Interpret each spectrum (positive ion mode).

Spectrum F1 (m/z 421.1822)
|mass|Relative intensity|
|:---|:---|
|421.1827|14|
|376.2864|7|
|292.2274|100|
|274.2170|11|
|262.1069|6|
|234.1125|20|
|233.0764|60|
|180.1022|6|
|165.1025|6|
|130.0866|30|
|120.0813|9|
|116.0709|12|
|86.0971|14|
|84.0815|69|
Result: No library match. Formula: undetermined. Fragments with one fitting formula: 130.0866 C6H12NO2+, 120.0813 C8H10N+, 116.0709 C5H10NO2+, 86.0971 C5H12N+, 84.0815 C5H10N+. Commonly read as 84.0815 (lysine or pipecolate immonium), though other structures fit. RT = 4.6 min

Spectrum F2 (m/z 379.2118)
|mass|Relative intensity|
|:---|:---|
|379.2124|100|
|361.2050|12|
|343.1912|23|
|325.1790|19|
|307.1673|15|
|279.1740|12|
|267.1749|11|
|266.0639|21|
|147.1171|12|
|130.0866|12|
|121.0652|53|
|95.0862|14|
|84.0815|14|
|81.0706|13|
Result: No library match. Formula: undetermined. Precursor loses 2 H2O to 343.1912. Fragments with one fitting formula: 147.1171 C11H15+, 130.0866 C6H12NO2+, 121.0652 C8H9O+, 95.0862 C7H11+, 84.0815 C5H10N+, 81.0706 C6H9+. Commonly read as 84.0815 (lysine or pipecolate immonium), though other structures fit. RT = 4.7 min

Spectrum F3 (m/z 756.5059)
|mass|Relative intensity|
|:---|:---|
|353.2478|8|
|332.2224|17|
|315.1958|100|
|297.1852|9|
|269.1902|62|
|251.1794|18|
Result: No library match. Tentative formulas, best first: C44H70NO9+ (score 0.43, explains 98%). RT = 6.8 min

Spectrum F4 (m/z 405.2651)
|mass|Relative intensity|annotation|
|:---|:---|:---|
|405.2709|43||
|387.2536|100|C24H35O4+ (H2O lost)|
|369.2428|60|C24H33O3+ (2 H2O lost)|
|359.2588|13|C23H35O3+ (CH2O2 lost)|
|351.2322|55|C24H31O2+ (3 H2O lost)|
|333.2215|22|C24H29O+ (H8O4 lost)|
|246.1127|87||
|243.1382|22|C16H19O2+|
|197.1329|12|C15H17+|
|147.1171|11|C11H15+|
|145.1014|14|C11H13+|
|107.0860|11|C8H11+|
|95.0861|15|C7H11+|
|93.0704|11|C7H9+|
Result: Likely formula C24H36O5 ([M+H]+, ion C24H37O5+). RT = 6.0 min.
Candidates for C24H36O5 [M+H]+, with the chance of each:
- 12alpha-hydroxy-3,7-diketocholanic acid, CC(CCC(=O)O)C1CCC2C3C(=O)CC4CC(=O)CCC4(C)C3CC(O)C12C 0.15
- 3alpha,12alpha-Dihydroxy-6-oxo-5beta-chol-7-en-24-oic Acid, CC(CCC(=O)O)C1CCC2C3=CC(=O)C4CC(O)CCC4(C)C3CC(O)C21C 0.09
- 6,7-diketolithocholic acid, CC(CCC(=O)O)C1CCC2C3C(=O)C(=O)C4CC(O)CCC4(C)C3CCC12C 0.04
- 3alpha-Hydroxy-1,7-dioxo-5beta-cholan-24-oic Acid, CC(CCC(=O)O)C1CCC2C3C(=O)CC4CC(O)CC(=O)C4(C)C3CCC12C 0.04
- 2beta,3beta-Dihydroxy-6-oxo-5alpha-chol-7-en-24-oic acid, CC(CCC(=O)O)C1CCC2C3=CC(=O)C4CC(O)C(O)CC4(C)C3CCC21C 0.03
- none of these 0.65

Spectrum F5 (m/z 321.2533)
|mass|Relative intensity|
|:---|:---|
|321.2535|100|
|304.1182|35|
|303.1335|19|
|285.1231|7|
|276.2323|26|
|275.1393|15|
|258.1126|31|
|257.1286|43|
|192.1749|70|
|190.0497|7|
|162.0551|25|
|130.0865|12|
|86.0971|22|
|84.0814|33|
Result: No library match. Formula: undetermined. Precursor loses CH3NO to 276.2323. Fragments with one fitting formula: 86.0971 C5H12N+, 84.0814 C5H10N+. Commonly read as 86.0971 (leucine or isoleucine immonium), 84.0814 (lysine or pipecolate immonium), though other structures fit. RT = 4.7 min

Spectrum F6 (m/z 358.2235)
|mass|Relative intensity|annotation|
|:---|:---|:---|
|340.2123|81|C18H30NO5+ (H2O lost)|
|322.2021|100|C18H28NO4+ (2 H2O lost)|
|294.2069|69|C17H28NO3+ (CH2O2 + H2O lost)|
|276.1966|22|C17H26NO2+ (CH6O4 lost)|
|260.1497|34|C12H22NO5+ (C6H10O lost)|
|224.1284|78|C12H18NO3+|
|206.1178|16||
|196.1333|25|C11H18NO2+|
|188.1283|38|C9H18NO3+|
|182.1177|27|C10H16NO2+|
|170.1178|22|C9H16NO2+|
|128.1074|38|C7H14NO+|
|125.0965|21|C8H13O+|
|116.1076|18|C6H14NO+|
Result: Likely formula C18H31NO6 ([M+H]+, ion C18H32NO6+). RT = 6.4 min

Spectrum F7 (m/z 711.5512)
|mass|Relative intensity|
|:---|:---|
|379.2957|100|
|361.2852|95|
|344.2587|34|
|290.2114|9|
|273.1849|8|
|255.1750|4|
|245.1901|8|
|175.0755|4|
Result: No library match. Tentative formulas, best first: C40H75N2O8+ (score 0.36, explains 100%). RT = 6.7 min

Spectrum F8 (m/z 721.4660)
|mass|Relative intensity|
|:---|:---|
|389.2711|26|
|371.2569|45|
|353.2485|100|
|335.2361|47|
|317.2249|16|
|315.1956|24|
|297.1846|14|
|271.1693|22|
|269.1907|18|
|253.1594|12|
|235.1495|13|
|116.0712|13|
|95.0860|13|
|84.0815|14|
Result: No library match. Formula: undetermined. Fragments with one fitting formula: 116.0712 C5H10NO2+, 95.0860 C7H11+, 84.0815 C5H10N+. RT = 6.8 min

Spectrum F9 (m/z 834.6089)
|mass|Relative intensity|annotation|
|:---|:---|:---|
|426.3214|10|C24H44NO5+|
|391.2842|5|C24H39O4+|
|373.2739|88|C24H37O3+|
|355.2634|100|C24H35O2+|
|337.2528|7|C24H33O+|
|319.2420|5|C24H31+|
|245.1537|4|C16H21O2+|
Result: Best ion formula, uncertain: C48H84NO10+. RT = 7.3 min

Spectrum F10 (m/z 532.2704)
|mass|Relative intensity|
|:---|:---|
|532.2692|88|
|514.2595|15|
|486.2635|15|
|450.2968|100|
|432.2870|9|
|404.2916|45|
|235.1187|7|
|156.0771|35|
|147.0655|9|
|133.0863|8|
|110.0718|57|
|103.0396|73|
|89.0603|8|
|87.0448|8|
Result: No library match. Tentative formulas, best first: C24H42N3O8S+ (score 0.17, explains 100%). Precursor loses H2O to 514.2595, CH2O2 to 486.2635. Fragments with one fitting formula: 156.0771 C6H10N3O2+, 133.0863 C6H13O3+, 103.0396 C4H7O3+, 89.0603 C4H9O2+, 87.0448 C4H7O2+. RT = 4.8 min

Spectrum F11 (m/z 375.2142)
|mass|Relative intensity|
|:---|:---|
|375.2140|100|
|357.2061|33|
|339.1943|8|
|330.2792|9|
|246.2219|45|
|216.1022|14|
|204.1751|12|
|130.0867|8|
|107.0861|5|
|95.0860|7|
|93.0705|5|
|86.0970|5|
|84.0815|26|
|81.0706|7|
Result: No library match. Formula: undetermined. Precursor loses 2 H2O to 339.1943. Fragments with one fitting formula: 130.0867 C6H12NO2+, 107.0861 C8H11+, 95.0860 C7H11+, 93.0705 C7H9+, 86.0970 C5H12N+, 84.0815 C5H10N+, 81.0706 C6H9+. Commonly read as 84.0815 (lysine or pipecolate immonium), though other structures fit. RT = 6.1 min

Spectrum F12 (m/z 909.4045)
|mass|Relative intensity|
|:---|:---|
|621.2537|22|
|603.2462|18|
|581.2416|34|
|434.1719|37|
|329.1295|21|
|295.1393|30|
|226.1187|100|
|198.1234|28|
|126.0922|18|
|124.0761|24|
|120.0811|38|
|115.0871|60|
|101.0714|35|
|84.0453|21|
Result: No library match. Formula: undetermined. Fragments with one fitting formula: 126.0922 C7H12NO+, 124.0761 C7H10NO+, 120.0811 C8H10N+, 115.0871 C5H11N2O+, 101.0714 C4H9N2O+, 84.0453 C4H6NO+. Commonly read as 120.0811 (phenylalanine immonium), 84.0453 (glutamate or glutamine fragment), though other structures fit. RT = 4.7 min

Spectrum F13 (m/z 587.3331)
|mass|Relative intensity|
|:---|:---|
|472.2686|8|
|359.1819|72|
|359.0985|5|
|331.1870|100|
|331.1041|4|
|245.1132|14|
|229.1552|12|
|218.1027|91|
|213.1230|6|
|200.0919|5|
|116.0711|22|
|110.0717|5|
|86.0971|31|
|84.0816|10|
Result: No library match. Tentative formulas, best first: C32H47N2O8+ (score 0.21, explains 94%). Fragments with one fitting formula: 116.0711 C5H10NO2+, 86.0971 C5H12N+, 84.0816 C5H10N+. Commonly read as 86.0971 (leucine or isoleucine immonium), though other structures fit. RT = 4.5 min

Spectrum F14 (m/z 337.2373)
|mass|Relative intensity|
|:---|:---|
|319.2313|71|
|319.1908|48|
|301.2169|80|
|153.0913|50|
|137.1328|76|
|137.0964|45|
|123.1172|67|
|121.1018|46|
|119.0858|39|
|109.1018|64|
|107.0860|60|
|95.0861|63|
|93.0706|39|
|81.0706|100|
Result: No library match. Formula: undetermined. Precursor loses 2 H2O to 301.2169. Fragments with one fitting formula: 137.1328 C10H17+, 123.1172 C9H15+, 121.1018 C9H13+, 119.0858 C9H11+, 109.1018 C8H13+, 107.0860 C8H11+, 95.0861 C7H11+, 93.0706 C7H9+, 81.0706 C6H9+. RT = 5.1 min

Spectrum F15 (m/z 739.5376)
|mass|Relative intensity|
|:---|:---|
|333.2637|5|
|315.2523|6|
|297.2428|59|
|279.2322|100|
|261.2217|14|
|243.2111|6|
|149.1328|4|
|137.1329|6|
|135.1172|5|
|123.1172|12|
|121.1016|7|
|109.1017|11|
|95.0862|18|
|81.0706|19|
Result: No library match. Tentative formulas, best first: C42H75O10+ (score 0.56, explains 97%); C41H76N2O7P+ (score 0.19, explains 97%). The first would be C42H74O10 as [M+H]+. If C42H75O10+: fragment formulas: 333.2637 C18H37O5+, 315.2523 C18H35O4+, 297.2428 C18H33O3+, 279.2322 C18H31O2+, 261.2217 C18H29O+, 243.2111 C18H27+, 149.1328 C11H17+, 137.1329 C10H17+, 135.1172 C10H15+, 123.1172 C9H15+, 121.1016 C9H13+, 109.1017 C8H13+, 95.0862 C7H11+, 81.0706 C6H9+. RT = 6.8 min

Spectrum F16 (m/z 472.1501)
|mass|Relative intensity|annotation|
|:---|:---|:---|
|472.1515|22|C26H22N3O6+ (precursor)|
|431.2773|100||
|426.1455|5|C25H20N3O4+ (CH2O2 lost)|
|309.0872|41|C17H13N2O4+|
|281.0924|28|C16H13N2O3+|
|263.0818|65|C16H11N2O2+|
|160.1335|19||
|140.0685|11||
Result: Likely formula C26H21N3O6 ([M+H]+, ion C26H22N3O6+). RT = 6.7 min.
Candidates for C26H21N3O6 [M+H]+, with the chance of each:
- O=C(NC(Cc1ccc(O)cc1)C(=O)O)c1cc2c([nH]c3ccccc32)c(-c2ccc(CO)o2)n1 (in silico) 0.19
- none of these 0.81

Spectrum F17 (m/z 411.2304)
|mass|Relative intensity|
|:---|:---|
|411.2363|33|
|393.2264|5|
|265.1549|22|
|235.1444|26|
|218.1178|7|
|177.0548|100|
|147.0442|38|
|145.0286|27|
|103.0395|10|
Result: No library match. Tentative formulas, best first: C24H31N2O4+ (score 0.09, explains 88%). Fragments with one fitting formula: 103.0395 C4H7O3+. RT = 5.3 min

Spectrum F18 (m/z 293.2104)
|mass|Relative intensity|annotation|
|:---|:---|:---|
|293.2119|100|C18H29O3+ (precursor)|
|275.2008|63|C18H27O2+ (H2O lost)|
|147.1171|18|C11H15+|
|145.1015|15|C11H13+|
|137.0460|79||
|133.1015|22|C10H13+|
|119.0859|18|C9H11+|
|107.0860|24|C8H11+|
|105.0704|25|C8H9+|
|95.0862|22|C7H11+|
|93.0705|21|C7H9+|
|91.0549|16|C7H7+|
|81.0706|41|C6H9+|
|79.0550|18|C6H7+|
Result: Composition C18H29O3+; not identified further. RT = 4.9 min

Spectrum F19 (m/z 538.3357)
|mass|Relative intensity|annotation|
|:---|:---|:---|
|538.3284|70||
|520.3228|90||
|502.3747|29||
|502.3146|91||
|484.3616|41||
|484.3034|47|C26H44O8+•|
|337.2523|32||
|148.0607|100|C5H10NO4+|
|147.1127|24||
|130.0864|32|C6H12NO2+|
|130.0503|52|C5H8NO3+|
|129.1025|36||
|84.0815|60|C5H10N+|
|84.0451|27|C4H6NO+|
Result: Likely formula C29H47NO8 ([M+H]+, ion C29H48NO8+). This scan alone may not settle the call. RT = 5.8 min

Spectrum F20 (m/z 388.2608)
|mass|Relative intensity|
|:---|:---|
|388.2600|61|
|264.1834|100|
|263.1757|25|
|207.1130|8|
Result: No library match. Tentative formulas, best first: C22H34N3O3+ (score 0.14, explains 100%). RT = 5.2 min

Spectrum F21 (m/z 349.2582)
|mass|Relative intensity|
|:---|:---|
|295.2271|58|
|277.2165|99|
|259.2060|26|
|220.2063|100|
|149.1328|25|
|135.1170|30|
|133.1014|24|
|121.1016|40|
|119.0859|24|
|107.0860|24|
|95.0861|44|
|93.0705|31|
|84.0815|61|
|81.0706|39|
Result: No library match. Formula: undetermined. Precursor loses 3 H2O to 295.2271. Fragments with one fitting formula: 149.1328 C11H17+, 135.1170 C10H15+, 133.1014 C10H13+, 121.1016 C9H13+, 119.0859 C9H11+, 107.0860 C8H11+, 95.0861 C7H11+, 93.0705 C7H9+, 84.0815 C5H10N+, 81.0706 C6H9+. Commonly read as 84.0815 (lysine or pipecolate immonium), though other structures fit. RT = 5.4 min

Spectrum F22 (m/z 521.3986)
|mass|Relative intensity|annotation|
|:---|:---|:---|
|521.3954|100|C30H53N2O5+ (precursor)|
|503.3849|44|C30H51N2O4+ (H2O lost)|
|485.3749|38|C30H49N2O3+ (2 H2O lost)|
|449.2994|74||
|448.2967|14||
|447.2926|7||
|339.2690|8||
|321.2578|7||
|209.1370|10||
|208.1335|17|C12H18NO2+|
|147.1128|18|C6H15N2O2+|
|130.0865|14|C6H12NO2+|
|129.1025|26|C6H13N2O+|
|84.0815|31|C5H10N+|
Result: Best ion formula, uncertain: C30H53N2O5+. This scan alone may not settle the call. RT = 6.6 min

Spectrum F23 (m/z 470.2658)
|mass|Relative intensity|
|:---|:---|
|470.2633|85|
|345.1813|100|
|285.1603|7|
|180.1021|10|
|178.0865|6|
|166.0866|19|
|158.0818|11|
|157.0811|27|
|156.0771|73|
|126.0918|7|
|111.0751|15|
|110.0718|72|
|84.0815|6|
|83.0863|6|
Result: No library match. Tentative formulas, best first: C26H36N3O5+ (score 0.34, explains 82%). Fragments with one fitting formula: 156.0771 C6H10N3O2+, 126.0918 C7H12NO+, 84.0815 C5H10N+, 83.0863 C6H11+. RT = 5.2 min

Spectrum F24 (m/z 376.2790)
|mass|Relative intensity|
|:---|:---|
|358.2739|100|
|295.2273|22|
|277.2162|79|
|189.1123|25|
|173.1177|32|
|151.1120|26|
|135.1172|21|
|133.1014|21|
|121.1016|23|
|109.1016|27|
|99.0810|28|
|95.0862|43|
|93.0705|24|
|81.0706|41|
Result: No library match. Formula: undetermined. Fragments with one fitting formula: 135.1172 C10H15+, 133.1014 C10H13+, 121.1016 C9H13+, 109.1016 C8H13+, 99.0810 C6H11O+, 95.0862 C7H11+, 93.0705 C7H9+, 81.0706 C6H9+. RT = 6.7 min

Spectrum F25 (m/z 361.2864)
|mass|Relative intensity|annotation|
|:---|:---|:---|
|361.2854|100|C22H37N2O2+ (precursor)|
|316.2638|19|C21H34NO+ (CH3NO lost)|
|232.2063|99|C16H26N+|
|137.1328|4|C10H17+|
|130.0866|17|C6H12NO2+|
|127.0757|10|C7H11O2+|
|123.1173|6|C9H15+|
|109.1017|9|C8H13+|
|107.0862|5|C8H11+|
|95.0862|10|C7H11+|
|95.0498|7|C6H7O+|
|93.0705|5|C7H9+|
|84.0815|53|C5H10N+|
|81.0706|11|C6H9+|
Result: Best ion formula, uncertain: C22H37N2O2+. RT = 5.6 min

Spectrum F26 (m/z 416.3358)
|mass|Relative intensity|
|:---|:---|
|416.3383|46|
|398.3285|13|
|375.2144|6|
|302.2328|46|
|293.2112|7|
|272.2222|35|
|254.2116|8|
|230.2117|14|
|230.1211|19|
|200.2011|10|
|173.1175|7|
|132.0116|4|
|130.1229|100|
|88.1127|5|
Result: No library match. Tentative formulas, best first: C23H46NO5+ (score 0.89, explains 80%). The first would be C23H45NO5 as [M+H]+. If C23H46NO5+: main product ions: 398.3285 C23H44NO4+, 302.2328 C16H32NO4+, 272.2222 C15H30NO3+, 254.2116 C15H28NO2+, 230.2117 C13H28NO2+, 200.2011 C12H26NO+, 173.1175 C9H17O3+, 130.1229 C7H16NO+, 88.1127 C5H14N+. RT = 6.6 min

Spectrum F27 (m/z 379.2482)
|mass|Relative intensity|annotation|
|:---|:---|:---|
|379.2463|100|C20H36NaO5+ (precursor)|
|361.2831|7||
|361.2361|54|C20H34NaO4+ (H2O lost)|
|109.1017|2|C8H13+|
|107.0861|2|C8H11+|
|95.0862|3|C7H11+|
|81.0706|4|C6H9+|
Result: Likely formula C20H36O5 ([M+Na]+, ion C20H36NaO5+). RT = 6.2 min

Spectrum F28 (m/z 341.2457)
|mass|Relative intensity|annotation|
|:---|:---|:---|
|341.2481|100|C23H33O2+ (precursor)|
|281.2269|22|C21H29+ (C2H4O2 lost)|
|213.1638|23|C16H21+|
|171.1169|22|C13H15+|
|159.1170|26|C12H15+|
|133.1014|25|C10H13+|
|121.1016|26|C9H13+|
|119.0860|22|C9H11+|
|111.0809|25|C7H11O+|
|109.1017|27|C8H13+|
|107.0861|32|C8H11+|
|95.0862|33|C7H11+|
|93.0704|23|C7H9+|
|81.0706|28|C6H9+|
Result: Likely formula C23H36O4 ([M+H-2H2O]+, ion C23H33O2+). This scan alone may not settle the call. RT = 6.7 min

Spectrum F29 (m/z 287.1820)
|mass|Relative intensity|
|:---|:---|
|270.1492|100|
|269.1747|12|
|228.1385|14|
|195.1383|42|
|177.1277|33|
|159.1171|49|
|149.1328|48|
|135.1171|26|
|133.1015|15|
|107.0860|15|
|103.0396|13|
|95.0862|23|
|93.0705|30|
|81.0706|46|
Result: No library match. Formula: undetermined. Fragments with one fitting formula: 159.1171 C12H15+, 149.1328 C11H17+, 135.1171 C10H15+, 133.1015 C10H13+, 107.0860 C8H11+, 95.0862 C7H11+, 93.0705 C7H9+, 81.0706 C6H9+. RT = 6.3 min

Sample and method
Sample origin: Mus musculus
Acquired on: Q Exactive
Preparation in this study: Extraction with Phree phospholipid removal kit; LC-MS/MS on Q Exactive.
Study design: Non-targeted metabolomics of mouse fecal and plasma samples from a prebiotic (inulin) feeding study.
Sample: extract: Phree phospholipid removal kit; material: feces; treatment: inulin prebiotic
Study: Plasma and Fecal Samples
Keywords: metabolomics, plasma
